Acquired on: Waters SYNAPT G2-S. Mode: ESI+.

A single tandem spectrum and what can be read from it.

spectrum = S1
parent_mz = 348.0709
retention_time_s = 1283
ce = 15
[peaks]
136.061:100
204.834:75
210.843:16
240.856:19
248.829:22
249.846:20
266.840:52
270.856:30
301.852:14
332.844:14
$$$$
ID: Best ion formula, uncertain: C10H15N5O7P+. A better scan would help confirm this. Much of the strong signal is not assigned to this ion. The spectrum may be mixed.
